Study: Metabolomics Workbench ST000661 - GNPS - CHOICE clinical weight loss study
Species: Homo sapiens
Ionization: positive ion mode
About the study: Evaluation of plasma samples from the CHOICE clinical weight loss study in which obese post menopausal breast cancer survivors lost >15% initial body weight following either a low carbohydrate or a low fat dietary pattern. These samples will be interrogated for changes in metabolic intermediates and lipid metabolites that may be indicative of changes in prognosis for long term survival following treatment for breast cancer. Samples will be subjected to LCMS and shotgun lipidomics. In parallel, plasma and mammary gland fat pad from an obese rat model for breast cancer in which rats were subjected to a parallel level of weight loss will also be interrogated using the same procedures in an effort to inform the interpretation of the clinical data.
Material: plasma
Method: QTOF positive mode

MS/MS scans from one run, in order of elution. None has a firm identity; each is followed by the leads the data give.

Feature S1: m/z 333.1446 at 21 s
136.076 3 C8H10NO+ loss of C9H11NO4
148.076 3 C9H10NO+ loss of C8H11NO4
162.092 4 C10H12NO+ loss of C7H9NO4
174.091 6 C11H12NO+ loss of C6H9NO4
186.091 3
188.073 4
190.084 4
191.082 7 C10H11N2O2+ loss of C7H10O3
212.093 6
215.118 5 C13H15N2O+ loss of C4H6O4
216.100 4
227.118 4 C14H15N2O+ loss of C3H6O4
233.127 3
241.096 6 C14H13N2O2+ loss of C3H8O3
243.112 5 C11H17NO5+•
246.113 3 C14H16NO3+ loss of C3H5NO2
255.113 12 C15H15N2O2+ loss of C2H6O3
269.129 5 C16H17N2O2+ loss of CH2O2 + H2O
273.126 5
274.130 4
283.108 9 C16H15N2O3+ loss of CH6O2
287.141 7 C16H19N2O3+ loss of CH2O2
291.133 4
297.127 3
301.118 18 C16H17N2O4+ loss of CH4O
315.132 20
316.138 9
333.145 100 precursor
Interpretation: Ion formula probably C17H21N2O5+. May be an in-source fragment.

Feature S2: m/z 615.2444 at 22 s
241.097 1
251.118 2 C16H15N2O+
255.116 2 C20H15+
269.128 2 C16H17N2O2+
283.103 3 C11H15N4O5+
287.064 30
287.138 3
297.126 4 C20H15N3+•
299.103 3 C16H15N2O4+
299.139 10 C17H19N2O3+
301.117 6 C13H19NO7+•
313.122 2
315.134 11 C17H19N2O4+
315.159 2
327.130 1
329.112 2 C17H17N2O5+
369.076 1
434.188 2 C28H24N3O2+ loss of C5H11NO6
451.076 19
515.221 2 C30H31N2O6+ loss of C3H4N2O2
524.208 9 C32H30NO6+ loss of CH5N3O2
525.214 3
537.215 1
555.218 2
569.238 1
579.220 2
597.235 35 C33H33N4O7+ loss of H2O
615.245 100 precursor
Interpretation: Ion C33H35N4O8+, likely [M+H]+ of C33H34N4O8; structure open.
Candidates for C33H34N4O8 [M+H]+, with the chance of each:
- 44% COc1cc(-c2ccc(N3CCCN(c4ccc(-c5cc(OC)c(C(=O)O)c(OC)c5)cn4)CC3)nc2)cc(OC)c1C(=O)O
- 4% CCC1(O)c2cc3[nH]c4c(c5[nH]c(cc6nc(cc(n2)C1(C)O)C(C=O)=C6C)C(C)C5CCC(=O)OC)C(=O)OC(=O)c4c3C
- 4% C=CC1=C(C)C(=Cc2[nH]c(C=c3[nH]c(=CC4=NC(=O)C(C)C4=CC(=O)O)c(C)c3CCC(=O)O)c(CCC(=O)O)c2C)NC1=O (in silico)
- 48% none of these

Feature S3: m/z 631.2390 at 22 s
186.995 6
233.097 4
244.955 11
267.096 3
268.999 7
271.144 5 C16H19N2O2+
284.119 3
287.066 4 C14H11N2O5+
299.138 97 C17H19N2O3+
301.119 4 C16H17N2O4+
302.124 3
303.038 11 C14H9NO7+•
315.094 11 C11H15N4O7+
384.924 3
385.059 4
399.153 5 C16H23N4O8+
408.958 4
427.138 3
466.920 8
467.046 6
490.961 11
495.204 5
512.208 9 C31H30NO6+ loss of C2H5N3O3
513.215 26
549.047 4
571.216 6
613.227 8
631.241 100 precursor
Interpretation: Ion C33H35N4O9+, likely [M+H]+ of C33H34N4O9; structure open. Class: Tetrapyrroles and derivatives.
Candidates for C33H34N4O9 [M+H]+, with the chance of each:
- 11% Cc1c(C=C2NC(=O)C(C3CO3)=C2C(=O)O)[nH]c(CC2=C(CCC(=O)O)C3(C)CC=C4C(=CC3=N2)NC(=O)C4C)c1CCC(=O)O (in silico)
- 3% CC(=O)C1=C(C)C(=O)NC1=Cc1[nH]c(C=C2N=C(C=C3NC(=O)C(CC(=O)O)=C3C)C(C)=C2CCC(=O)O)c(CCC(=O)O)c1C (in silico)
- 86% none of these
